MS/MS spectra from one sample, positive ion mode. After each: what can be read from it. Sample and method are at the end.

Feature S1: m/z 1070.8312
118.1227 55 C6H16NO+, 153.1276 25 C10H17O+, 169.1337 4 C9H17N2O+, 212.1646 8 C12H22NO2+, 240.1597 31 C13H22NO3+, 270.2431 7 C16H32NO2+, 321.2540 32 C19H33N2O2+, 339.2645 12 C19H35N2O3+, 491.3849 100 C29H51N2O4+, 492.3882 15, 509.3957 3, 527.4059 8, 549.3880 6
-> Ion formula probably C58H112N5O12+. Another ion of the same compound would help confirm this. Estimated probability 0.86. Observed at 490 s.

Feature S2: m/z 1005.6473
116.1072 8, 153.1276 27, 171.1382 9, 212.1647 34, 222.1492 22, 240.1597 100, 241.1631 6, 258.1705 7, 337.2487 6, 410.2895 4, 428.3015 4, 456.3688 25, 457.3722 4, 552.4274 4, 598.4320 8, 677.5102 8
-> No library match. No formula scored well. Low-mass fragments fit 171.1382 C10H19O2+, 153.1276 C10H17O+, 116.1072 C6H14NO+. Observed at 492 s.

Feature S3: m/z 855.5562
329.1574 1, 351.2256 5 C17H32N2NaO4+, 379.2572 11 C19H36N2NaO4+, 380.2613 1, 499.2885 5, 500.2911 1, 521.3566 13 C27H50N2NaO6+, 522.3596 2, 527.3193 2, 549.3878 18 C29H54N2NaO6+, 550.3907 3, 825.5478 1, 837.5427 1 C43H78N2NaO12+ (H2O lost), 855.5557 100 C43H80N2NaO13+ precursor
-> C43H80N2NaO13+; most likely C43H80N2O13 as [M+Na]+. No structure assigned. Another ion of the same compound would help confirm this. Estimated probability 0.81. Observed at 494 s.

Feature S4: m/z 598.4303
106.0499 4 C3H8NO3+, 135.1168 5 C10H15+, 153.1275 47 C10H17O+, 154.1308 4, 171.1381 5 C10H19O2+, 194.1541 5 C12H20NO+, 212.1647 53 C12H22NO2+, 213.1683 4, 240.1596 100 C13H22NO3+, 241.1629 8, 258.1703 6 C13H24NO4+
-> Ion formula probably C33H60NO8+. Class: Carboxylic acids and derivatives. Estimated probability 0.82. Observed at 497 s.

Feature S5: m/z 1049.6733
118.1227 26 C6H16NO+, 153.1275 28 C10H17O+, 169.1337 8 C9H17N2O+, 171.0653 9 C8H11O4+, 171.1381 11 C10H19O2+, 212.1647 29 C12H22NO2+, 240.1597 100 C13H22NO3+, 241.1631 6, 258.1703 7 C13H24NO4+, 321.2539 21 C19H33N2O2+, 339.2646 7 C19H35N2O3+, 428.3012 5 C23H42NO6+, 491.3849 9 C29H51N2O4+, 509.3953 7 C29H53N2O5+, 598.4320 11 C33H60NO8+, 679.5263 53 C39H71N2O7+, 680.5296 12, 715.5473 8 C39H75N2O9+
-> Tentatively CCCCCCCC(CC(=O)NC(CO)C(=O)NC(CO)CC(C)C)OC(=O)CC(CCCCCCC)OC(=O)CC(CCCCCCC)OC1OC(C)C(O)C(OC2OC(C)C(O)C(O)C2OC(C)=O)C1O or a related isomer (C53H96N2O18, [M+H]+). Estimated probability 0.52. Observed at 504 s.
Candidates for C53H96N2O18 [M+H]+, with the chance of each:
CCCCCCCC(CC(=O)NC(CO)C(=O)NC(CO)CC(C)C)OC(=O)CC(CCCCCCC)OC(=O)CC(CCCCCCC)OC1OC(C)C(O)C(OC2OC(C)C(O)C(OC(C)=O)C2O)C1O 0.10
CCCCCCCC(CC(=O)NC(CO)C(=O)NC(CO)CC(C)C)OC(=O)CC(CCCCCCC)OC(=O)CC(CCCCCCC)OC1OC(C)C(O)C(OC2OC(C)C(OC(C)=O)C(O)C2O)C1O 0.06
CCCCCCCC(CC(=O)NC(CO)C(=O)NC(CO)CC(C)C)OC(=O)CC(CCCCCCC)OC(=O)CC(CCCCCCC)OC1OC(C)C(O)C(OC2OC(C)C(O)C(O)C2OC(C)=O)C1O 0.03
something else 0.81

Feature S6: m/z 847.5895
118.1227 42 C6H16NO+, 135.1172 6 C10H15+, 139.1120 15 C9H15O+, 153.1276 24 C10H17O+, 169.1334 8 C9H17N2O+, 171.1380 10 C10H19O2+, 198.1488 5 C11H20NO2+, 212.1646 30 C12H22NO2+, 226.1441 21 C12H20NO3+, 240.1596 100 C13H22NO3+, 258.1698 7 C13H24NO4+, 321.2538 25 C19H33N2O2+, 339.2646 7 C19H35N2O3+, 477.3695 6 C28H49N2O4+, 584.4152 7 C32H58NO8+, 665.5106 64 C38H69N2O7+ (C6H14O6 lost), 666.5120 10, 701.5282 5
-> C44H83N2O13+; most likely C44H82N2O13 as [M+H]+. No structure assigned. Estimated probability 0.75. Observed at 504 s.

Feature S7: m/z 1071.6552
357.1161 1 C14H22NaO9+, 379.2576 4 C19H36N2NaO4+, 381.2614 2, 421.2675 9 C21H38N2NaO5+, 501.3680 1, 527.3203 1, 545.2595 1, 549.3879 16, 550.3911 3, 591.3989 17, 592.4023 2, 673.3779 4, 674.3819 1, 715.3881 5, 981.6244 1, 1011.6304 1, 1053.6460 1 C53H94N2NaO17+ (H2O lost), 1071.6560 100 C53H96N2NaO18+ precursor
-> Tentatively CCCCCCCC(CC(=O)NC(CO)C(=O)NC(CO)CC(C)C)OC(=O)CC(CCCCCCC)OC(=O)CC(CCCCCCC)OC1OC(C)C(O)C(OC2OC(C)C(O)C(O)C2OC(C)=O)C1O or a related isomer (C53H96N2O18, [M+Na]+). Class: Carboxylic acids and derivatives. Estimated probability 0.52. Observed at 505 s.
Candidates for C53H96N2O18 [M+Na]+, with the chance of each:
CCCCCCCC(CC(=O)NC(CO)C(=O)NC(CO)CC(C)C)OC(=O)CC(CCCCCCC)OC(=O)CC(CCCCCCC)OC1OC(C)C(O)C(OC2OC(C)C(O)C(OC(C)=O)C2O)C1O 0.10
CCCCCCCC(CC(=O)NC(CO)C(=O)NC(CO)CC(C)C)OC(=O)CC(CCCCCCC)OC(=O)CC(CCCCCCC)OC1OC(C)C(O)C(OC2OC(C)C(OC(C)=O)C(O)C2O)C1O 0.08
CCCCCCCC(CC(=O)NC(CO)C(=O)NC(CO)CC(C)C)OC(=O)CC(CCCCCCC)OC(=O)CC(CCCCCCC)OC1OC(C)C(O)C(OC2OC(C)C(O)C(O)C2OC(C)=O)C1O 0.03
something else 0.79

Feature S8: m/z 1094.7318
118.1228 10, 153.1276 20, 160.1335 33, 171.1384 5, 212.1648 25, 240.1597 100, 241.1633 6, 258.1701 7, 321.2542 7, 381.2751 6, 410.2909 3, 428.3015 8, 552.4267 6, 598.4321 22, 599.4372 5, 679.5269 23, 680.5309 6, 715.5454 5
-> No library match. No formula scored well. Low-mass fragments fit 171.1384 C10H19O2+, 160.1335 C8H18NO2+, 153.1276 C10H17O+, 118.1228 C6H16NO+. Observed at 505 s.

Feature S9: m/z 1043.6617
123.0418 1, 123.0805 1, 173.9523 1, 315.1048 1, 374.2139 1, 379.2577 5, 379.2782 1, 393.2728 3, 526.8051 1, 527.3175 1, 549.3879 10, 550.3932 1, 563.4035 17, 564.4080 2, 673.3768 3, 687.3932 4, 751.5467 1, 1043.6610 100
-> Ion formula probably C52H96N2NaO17+. Another ion of the same compound would help confirm this. Observed at 506 s.

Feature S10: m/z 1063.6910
111.0441 6 C6H7O2+, 118.1228 28 C6H16NO+, 153.1275 28 C10H17O+, 171.1383 9 C10H19O2+, 185.0811 29 C9H13O4+, 203.0914 7 C9H15O5+, 212.1648 24 C12H22NO2+, 240.1598 100 C13H22NO3+, 241.1631 8, 258.1702 6 C13H24NO4+, 321.2540 19 C19H33N2O2+, 339.2639 6 C19H35N2O3+, 491.3850 9 C29H51N2O4+, 509.3940 8 C29H53N2O5+, 598.4319 12 C33H60NO8+, 679.5262 50 C39H71N2O7+, 680.5297 14, 715.5464 7 C39H75N2O9+
-> C54H99N2O18+; most likely C54H98N2O18 as [M+H]+. No structure assigned. Class: Carboxylic acids and derivatives. Estimated probability 0.75. Observed at 509 s.

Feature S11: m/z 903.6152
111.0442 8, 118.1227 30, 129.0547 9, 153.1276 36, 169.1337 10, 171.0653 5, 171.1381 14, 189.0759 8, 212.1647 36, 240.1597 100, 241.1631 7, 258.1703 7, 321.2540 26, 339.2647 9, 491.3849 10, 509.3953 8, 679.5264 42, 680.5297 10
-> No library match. No formula scored well. Low-mass fragments fit 171.1381 C10H19O2+, 171.0653 C8H11O4+, 169.1337 C9H17N2O+, 153.1276 C10H17O+, 129.0547 C6H9O3+, 118.1227 C6H16NO+, 111.0442 C6H7O2+. Observed at 511 s.

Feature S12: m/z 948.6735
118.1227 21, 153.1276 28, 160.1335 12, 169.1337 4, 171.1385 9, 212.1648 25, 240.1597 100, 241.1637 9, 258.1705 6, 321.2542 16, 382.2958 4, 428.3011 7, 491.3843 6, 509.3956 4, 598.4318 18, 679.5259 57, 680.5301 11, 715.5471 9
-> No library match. No formula scored well. Low-mass fragments fit 171.1385 C10H19O2+, 160.1335 C8H18NO2+, 153.1276 C10H17O+, 118.1227 C6H16NO+. Observed at 518 s.

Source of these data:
Sample origin: Variovorax sp. YR750
Instrument: Q Exactive
Preparation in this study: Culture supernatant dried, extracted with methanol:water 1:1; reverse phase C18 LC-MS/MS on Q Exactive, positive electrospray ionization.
This injection: medium: R2A; method: C18 reverse phase, positive mode, Q Exactive; material: culture supernatant; extract: methanol-water (1:1); strain: Variovorax sp. YR750
Study: Populus trees 153 microbial isolates
